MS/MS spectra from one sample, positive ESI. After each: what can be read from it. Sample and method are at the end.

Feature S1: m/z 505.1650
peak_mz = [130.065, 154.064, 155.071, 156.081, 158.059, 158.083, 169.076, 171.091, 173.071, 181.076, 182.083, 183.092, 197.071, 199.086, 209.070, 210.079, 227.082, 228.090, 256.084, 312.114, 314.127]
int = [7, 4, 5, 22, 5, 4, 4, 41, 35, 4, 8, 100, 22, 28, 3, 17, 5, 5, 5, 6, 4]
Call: By mass alone: 171.091 C11H11N2+, 156.081 C11H10N+, 130.065 C9H8N+. Tentative formulas, best first: C20H29N2O13+ (97% of fragment height). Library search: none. It comes off at 6.4 min.

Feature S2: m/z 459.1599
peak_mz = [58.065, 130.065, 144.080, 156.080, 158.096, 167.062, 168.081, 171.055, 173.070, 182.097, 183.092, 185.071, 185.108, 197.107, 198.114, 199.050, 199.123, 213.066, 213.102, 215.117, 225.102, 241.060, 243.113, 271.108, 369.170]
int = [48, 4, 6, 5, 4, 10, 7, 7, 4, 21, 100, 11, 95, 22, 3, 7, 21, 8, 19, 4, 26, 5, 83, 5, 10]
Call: By mass alone: 144.080 C10H10N+, 58.065 C3H8N+. No confident formula. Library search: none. It comes off at 6.4 min.

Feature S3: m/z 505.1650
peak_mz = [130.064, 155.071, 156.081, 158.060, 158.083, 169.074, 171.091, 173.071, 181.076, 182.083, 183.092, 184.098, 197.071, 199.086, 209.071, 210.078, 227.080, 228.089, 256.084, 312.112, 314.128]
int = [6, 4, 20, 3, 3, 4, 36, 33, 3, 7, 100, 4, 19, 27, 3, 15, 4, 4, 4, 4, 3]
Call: By mass alone: 171.091 C11H11N2+, 156.081 C11H10N+. No confident formula. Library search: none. It comes off at 6.5 min.

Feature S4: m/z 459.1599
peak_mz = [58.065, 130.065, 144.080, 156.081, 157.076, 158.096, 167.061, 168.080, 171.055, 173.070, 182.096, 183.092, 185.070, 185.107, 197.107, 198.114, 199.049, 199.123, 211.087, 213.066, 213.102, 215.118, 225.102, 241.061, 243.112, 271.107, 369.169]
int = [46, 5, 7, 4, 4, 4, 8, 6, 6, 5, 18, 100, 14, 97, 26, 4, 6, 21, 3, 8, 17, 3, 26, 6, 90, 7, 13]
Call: By mass alone: 58.065 C3H8N+. Tentative formulas, best first: C19H27N2O11+ (93% of fragment height). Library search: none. It comes off at 6.5 min.

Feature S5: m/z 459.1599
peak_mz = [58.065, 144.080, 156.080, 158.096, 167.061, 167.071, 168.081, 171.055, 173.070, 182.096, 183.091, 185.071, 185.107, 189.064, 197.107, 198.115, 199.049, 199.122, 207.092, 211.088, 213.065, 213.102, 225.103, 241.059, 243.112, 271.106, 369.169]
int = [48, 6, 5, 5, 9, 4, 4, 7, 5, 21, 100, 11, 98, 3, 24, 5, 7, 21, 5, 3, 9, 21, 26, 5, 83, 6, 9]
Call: By mass alone: 156.080 C11H10N+, 144.080 C10H10N+, 58.065 C3H8N+. Tentative formulas, best first: C19H27N2O11+ (97% of fragment height). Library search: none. It comes off at 6.5 min.

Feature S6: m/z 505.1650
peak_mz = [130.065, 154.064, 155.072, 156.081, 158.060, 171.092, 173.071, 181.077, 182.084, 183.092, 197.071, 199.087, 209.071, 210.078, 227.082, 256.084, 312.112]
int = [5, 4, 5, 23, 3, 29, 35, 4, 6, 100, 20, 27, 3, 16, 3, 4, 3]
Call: By mass alone: 156.081 C11H10N+. Tentative formulas, best first: C20H29N2O13+ (97% of fragment height). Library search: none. It comes off at 6.5 min.

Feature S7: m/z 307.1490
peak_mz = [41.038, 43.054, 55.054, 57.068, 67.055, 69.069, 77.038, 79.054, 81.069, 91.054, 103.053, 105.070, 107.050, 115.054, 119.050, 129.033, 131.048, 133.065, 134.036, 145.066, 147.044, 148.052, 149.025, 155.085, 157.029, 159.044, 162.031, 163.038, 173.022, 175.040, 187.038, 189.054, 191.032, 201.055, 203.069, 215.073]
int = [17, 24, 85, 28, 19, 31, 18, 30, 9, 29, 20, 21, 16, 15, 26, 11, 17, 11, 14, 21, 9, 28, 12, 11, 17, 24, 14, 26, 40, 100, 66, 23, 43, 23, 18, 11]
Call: By mass alone: 155.085 C12H11+, 115.054 C9H7+, 107.050 C7H7O+, 105.070 C8H9+, 91.054 C7H7+, 81.069 C6H9+, 79.054 C6H7+, 77.038 C6H5+, 69.069 C5H9+, 55.054 C4H7+, 43.054 C3H7+, 41.038 C3H5+. Possible markers: 91.054 (benzyl or tropylium). No confident formula. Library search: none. It comes off at 6.5 min.

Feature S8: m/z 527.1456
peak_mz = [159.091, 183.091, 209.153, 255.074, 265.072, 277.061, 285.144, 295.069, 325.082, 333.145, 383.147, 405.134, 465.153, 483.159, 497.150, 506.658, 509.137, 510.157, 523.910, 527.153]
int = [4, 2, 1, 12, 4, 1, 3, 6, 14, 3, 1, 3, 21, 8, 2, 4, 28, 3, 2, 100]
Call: Losses from the precursor: H2O to 509.137. By mass alone: 159.091 C10H11N2+. Tentative formulas, best first: C26H27N2O8S+ (87% of fragment height). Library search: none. It comes off at 6.5 min.

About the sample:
Organism or sample type: Penicillium atrosanguineum
Instrument: 6545 Q-TOF LC/MS
Preparation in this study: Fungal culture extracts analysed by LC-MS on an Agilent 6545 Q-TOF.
Study: Phoenicin switch: Penicillium atrosanguineum on various growth media
Accession: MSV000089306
